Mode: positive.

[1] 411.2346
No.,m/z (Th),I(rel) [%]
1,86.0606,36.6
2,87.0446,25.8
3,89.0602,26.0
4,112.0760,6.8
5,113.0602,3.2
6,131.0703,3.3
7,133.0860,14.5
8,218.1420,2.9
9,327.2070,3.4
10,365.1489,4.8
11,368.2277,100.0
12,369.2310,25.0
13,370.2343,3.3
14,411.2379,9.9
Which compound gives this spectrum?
By mass alone: 112.0760 C6H10NO+, 89.0602 C4H9O2+, 87.0446 C4H7O2+, 86.0606 C4H8NO+. Possible markers: 89.0602 (polyethylene glycol unit). tR 1.9 min.

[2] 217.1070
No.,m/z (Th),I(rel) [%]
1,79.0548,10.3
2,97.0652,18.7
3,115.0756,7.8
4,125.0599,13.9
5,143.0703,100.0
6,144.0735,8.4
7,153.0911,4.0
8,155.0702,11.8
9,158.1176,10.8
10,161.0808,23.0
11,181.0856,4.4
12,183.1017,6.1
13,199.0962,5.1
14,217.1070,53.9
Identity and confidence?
C10H17O5+; most likely C10H16O5 as [M+H]+. No structure assigned. (p = 0.77). tR 1.9 min.
Peaks:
  217.1070: precursor
  199.0962: C10H15O4+ loss of H2O
  181.0856: C10H13O3+ loss of 2 H2O
  161.0808: C7H13O4+ loss of C3H4O
  155.0702: C8H11O3+ loss of C2H6O2
  153.0911: C9H13O2+ loss of CH2O2 + H2O
  143.0703: C7H11O3+ loss of C3H6O2
  125.0599: C7H9O2+ loss of C3H8O3
  115.0756: C6H11O2+
  97.0652: C6H9O+
  79.0548: C6H7+

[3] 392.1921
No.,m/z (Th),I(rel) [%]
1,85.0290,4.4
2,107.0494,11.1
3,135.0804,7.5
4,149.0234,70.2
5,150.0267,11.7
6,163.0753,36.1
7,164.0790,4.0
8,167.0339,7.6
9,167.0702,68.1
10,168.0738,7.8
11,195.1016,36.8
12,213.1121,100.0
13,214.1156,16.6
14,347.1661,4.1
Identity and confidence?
Tentatively Dihydrosyringin, COc1cc(CCCO)cc(OC)c1OC1OC(CO)C(O)C(O)C1O or a related isomer (C17H26O9, [M+NH4]+). Class: Organooxygen compounds. (p = 0.62). tR 1.8 min.
Possible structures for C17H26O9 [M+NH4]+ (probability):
  Dihydrosyringin, COc1cc(CCCO)cc(OC)c1OC1OC(CO)C(O)C(O)C1O, p=0.62
  other, p=0.38
Peaks:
  213.1121: C11H17O4+
  195.1016: C11H15O3+
  167.0702: C9H11O3+
  167.0339: C8H7O4+
  163.0753: C10H11O2+
  149.0234: C8H5O3+
  135.0804: C9H11O+
  107.0494: C7H7O+
  85.0290: C4H5O2+

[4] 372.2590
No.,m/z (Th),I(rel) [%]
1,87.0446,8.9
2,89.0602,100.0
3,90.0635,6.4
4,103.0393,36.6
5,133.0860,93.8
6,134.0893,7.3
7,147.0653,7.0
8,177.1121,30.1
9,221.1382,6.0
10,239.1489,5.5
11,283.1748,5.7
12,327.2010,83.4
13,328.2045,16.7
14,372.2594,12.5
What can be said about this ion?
C16H38NO8+; most likely C16H34O8 as [M+NH4]+. No structure assigned. (p = 0.83). tR 1.9 min.
Possible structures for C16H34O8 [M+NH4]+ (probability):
  CCOCCOCCOCCOCCOCCOCCOCCO, p=0.13
  other, p=0.87
Peaks:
  372.2594: precursor
  327.2010: C14H31O8+ loss of C2H7N
  283.1748: C12H27O7+ loss of C4H11NO
  239.1489: C10H23O6+
  147.0653: C6H11O4+
  103.0393: C4H7O3+
  89.0602: C4H9O2+
  87.0446: C4H7O2+

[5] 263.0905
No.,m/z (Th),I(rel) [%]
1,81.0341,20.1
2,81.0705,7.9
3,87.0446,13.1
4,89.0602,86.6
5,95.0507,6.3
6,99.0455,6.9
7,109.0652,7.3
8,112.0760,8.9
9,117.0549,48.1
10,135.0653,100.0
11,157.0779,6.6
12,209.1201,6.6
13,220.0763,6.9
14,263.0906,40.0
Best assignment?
Best ion formula, uncertain: C14H15O5+. This scan alone may not settle the call. (p = 0.75). tR 1.9 min.
Peaks:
  263.0906: precursor
  117.0549: C5H9O3+
  109.0652: C7H9O+
  89.0602: C4H9O2+
  87.0446: C4H7O2+
  81.0705: C6H9+
  81.0341: C5H5O+

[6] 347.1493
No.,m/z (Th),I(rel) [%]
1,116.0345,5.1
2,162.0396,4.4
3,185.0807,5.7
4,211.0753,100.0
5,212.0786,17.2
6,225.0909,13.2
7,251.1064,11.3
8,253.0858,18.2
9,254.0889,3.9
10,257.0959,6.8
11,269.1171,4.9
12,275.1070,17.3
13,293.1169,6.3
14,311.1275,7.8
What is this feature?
Tentatively Oc1ccc2cc1-c1cc(ccc1O)CC(O)C(O)CC(O)C(O)C2 or a related isomer (C19H22O6, [M+H]+). (p = 0.51). tR 2.0 min.
Possible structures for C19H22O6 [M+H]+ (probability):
  Oc1ccc2cc1-c1cc(ccc1O)CC(O)C(O)CC(O)C(O)C2, p=0.35
  Oc1ccc2cc1-c1cc(ccc1O)CC(O)C(O)C(O)CC(O)C2, p=0.11
  other, p=0.54
Peaks:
  311.1275: C19H19O4+ loss of 2 H2O
  293.1169: C19H17O3+ loss of 3 H2O
  275.1070: C19H15O2+ loss of H8O4
  269.1171: C17H17O3+ loss of C2H6O3
  257.0959: C19H13O+ loss of H10O5
  253.0858: C16H13O3+ loss of C3H10O3
  251.1064: C17H15O2+ loss of C2H8O4
  225.0909: C15H13O2+
  211.0753: C14H11O2+
  185.0807: C9H13O4+

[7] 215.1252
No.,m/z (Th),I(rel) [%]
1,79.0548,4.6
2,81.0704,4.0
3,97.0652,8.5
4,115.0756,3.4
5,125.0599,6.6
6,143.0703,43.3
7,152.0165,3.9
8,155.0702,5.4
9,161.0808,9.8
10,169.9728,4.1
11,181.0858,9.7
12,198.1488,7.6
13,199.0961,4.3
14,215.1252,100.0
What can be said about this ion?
Best ion formula, uncertain: C7H15N6O2+. Possibly formed in the source. (p = 0.65). tR 1.9 min.
Peaks:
  215.1252: precursor
  155.0702: C6H9N3O2+•

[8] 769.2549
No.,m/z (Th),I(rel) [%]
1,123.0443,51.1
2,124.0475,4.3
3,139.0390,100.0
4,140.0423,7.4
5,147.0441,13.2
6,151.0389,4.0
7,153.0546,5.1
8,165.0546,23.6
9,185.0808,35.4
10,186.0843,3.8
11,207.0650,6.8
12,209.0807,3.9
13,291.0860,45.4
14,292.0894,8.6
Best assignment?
Best ion formula, uncertain: C35H45O19+. (p = 0.67). tR 1.8 min.
Peaks:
  291.0860: C15H15O6+
  207.0650: C11H11O4+
  185.0808: C9H13O4+
  165.0546: C9H9O3+
  153.0546: C8H9O3+
  147.0441: C9H7O2+
  139.0390: C7H7O3+
  123.0443: C7H7O2+

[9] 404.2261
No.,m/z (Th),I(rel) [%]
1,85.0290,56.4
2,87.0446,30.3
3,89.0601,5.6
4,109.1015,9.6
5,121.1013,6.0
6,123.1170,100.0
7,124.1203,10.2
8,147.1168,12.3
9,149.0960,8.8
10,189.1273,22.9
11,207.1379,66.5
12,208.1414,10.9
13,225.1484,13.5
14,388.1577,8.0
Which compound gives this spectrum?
Tentatively CC(=O)C=C(O)C1=C(C)CC(OC2OC(CO)C(O)C(O)C2O)CC1(C)C or a related isomer (C19H30O8, [M+NH4]+). Class: Prenol lipids. (p = 0.51). tR 2.0 min.
Possible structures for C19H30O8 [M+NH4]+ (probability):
  CC(=O)C=C(O)C1=C(C)CC(OC2OC(CO)C(O)C(O)C2O)CC1(C)C, p=0.30
  CC(=O)C=CC12OC1(C)CC(OC1OC(CO)C(O)C(O)C1O)CC2(C)C, p=0.05
  Citroside A, CC(=O)C=C=C1C(C)(C)CC(O)CC1(C)OC1OC(CO)C(O)C(O)C1O, p=0.04
  other, p=0.61
Peaks:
  225.1484: C13H21O3+
  207.1379: C13H19O2+
  189.1273: C13H17O+
  149.0960: C10H13O+
  147.1168: C11H15+
  123.1170: C9H15+
  121.1013: C9H13+
  109.1015: C8H13+
  89.0601: C4H9O2+
  87.0446: C4H7O2+
  85.0290: C4H5O2+

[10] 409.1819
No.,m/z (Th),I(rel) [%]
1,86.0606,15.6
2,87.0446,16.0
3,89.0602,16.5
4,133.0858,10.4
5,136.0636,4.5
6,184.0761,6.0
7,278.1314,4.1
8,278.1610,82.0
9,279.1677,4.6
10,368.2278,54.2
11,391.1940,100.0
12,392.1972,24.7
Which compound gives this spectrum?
By mass alone: 89.0602 C4H9O2+, 87.0446 C4H7O2+, 86.0606 C4H8NO+. Possible markers: 89.0602 (polyethylene glycol unit). tR 2.0 min.

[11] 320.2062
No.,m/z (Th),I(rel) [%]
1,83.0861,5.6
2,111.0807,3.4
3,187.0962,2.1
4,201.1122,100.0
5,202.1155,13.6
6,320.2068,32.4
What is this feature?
Best ion formula, uncertain: C15H30NO6+. Another ion of the same compound would help confirm this. (p = 0.73). tR 1.8 min.
Peaks:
  320.2068: precursor
  201.1122: C10H17O4+
  83.0861: C6H11+

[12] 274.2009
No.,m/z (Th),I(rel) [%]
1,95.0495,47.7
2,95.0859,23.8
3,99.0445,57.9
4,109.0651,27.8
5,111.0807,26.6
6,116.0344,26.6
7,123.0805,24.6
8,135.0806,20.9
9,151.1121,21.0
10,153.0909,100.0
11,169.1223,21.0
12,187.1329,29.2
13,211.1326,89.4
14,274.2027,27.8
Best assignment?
Best ion formula, uncertain: C14H28NO4+. This scan alone may not settle the call. (p = 0.79). tR 1.9 min.
Peaks:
  274.2027: precursor
  211.1326: C12H19O3+ loss of C2H9NO
  187.1329: C10H19O3+ loss of C4H9NO
  169.1223: C10H17O2+
  135.0806: C9H11O+
  123.0805: C8H11O+
  116.0344: C4H6NO3+
  111.0807: C7H11O+
  109.0651: C7H9O+
  99.0445: C5H7O2+
  95.0859: C7H11+
  95.0495: C6H7O+

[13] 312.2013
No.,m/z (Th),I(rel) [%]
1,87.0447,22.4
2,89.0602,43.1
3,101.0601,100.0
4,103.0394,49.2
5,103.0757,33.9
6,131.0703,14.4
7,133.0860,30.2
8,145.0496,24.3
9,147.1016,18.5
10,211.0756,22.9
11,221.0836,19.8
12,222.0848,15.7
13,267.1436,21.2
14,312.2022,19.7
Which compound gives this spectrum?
C13H30NO7+; most likely C13H26O7 as [M+NH4]+. No structure assigned. This scan alone may not settle the call. (p = 0.76). tR 1.8 min.
Peaks:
  312.2022: precursor
  267.1436: C11H23O7+ loss of C2H7N
  147.1016: C7H15O3+
  145.0496: C6H9O4+
  131.0703: C6H11O3+
  103.0757: C5H11O2+
  103.0394: C4H7O3+
  101.0601: C5H9O2+
  89.0602: C4H9O2+
  87.0447: C4H7O2+

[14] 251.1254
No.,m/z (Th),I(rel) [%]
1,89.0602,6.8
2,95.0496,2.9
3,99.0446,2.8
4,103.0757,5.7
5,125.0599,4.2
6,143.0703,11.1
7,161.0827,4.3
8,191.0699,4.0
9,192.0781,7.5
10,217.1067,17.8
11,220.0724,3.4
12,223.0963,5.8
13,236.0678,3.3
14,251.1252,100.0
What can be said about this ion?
Best ion formula, uncertain: C12H20NaO4+. tR 1.9 min.

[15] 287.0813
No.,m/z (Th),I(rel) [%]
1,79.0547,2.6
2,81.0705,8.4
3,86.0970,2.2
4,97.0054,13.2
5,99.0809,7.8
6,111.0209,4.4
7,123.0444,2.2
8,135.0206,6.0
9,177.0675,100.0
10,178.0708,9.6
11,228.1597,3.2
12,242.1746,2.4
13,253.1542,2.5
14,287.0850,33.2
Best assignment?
Tentatively CCC1(COP(C)(=O)OC)COP(C)(=O)OC1 or a related isomer (C9H20O6P2, [M+H]+). (p = 0.51). tR 1.9 min.
Possible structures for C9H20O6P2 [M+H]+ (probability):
  CCC1(COP(C)(=O)OC)COP(C)(=O)OC1, p=0.38
  COP1(=O)OC(C)(P(=O)(OC)OC)CC1(C)C, p=0.06
  other, p=0.56
Peaks:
  177.0675: C7H14O3P+
  135.0206: C4H8O3P+
  111.0209: C2H8O3P+
  99.0809: C6H11O+
  97.0054: CH6O3P+
  81.0705: C6H9+

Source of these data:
Listed for the study as a whole: Homo sapiens, environmental samples
Acquired on: Orbitrap (Q-Exactive)
Study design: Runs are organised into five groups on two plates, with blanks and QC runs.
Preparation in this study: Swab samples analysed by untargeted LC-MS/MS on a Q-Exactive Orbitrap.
Material: swab
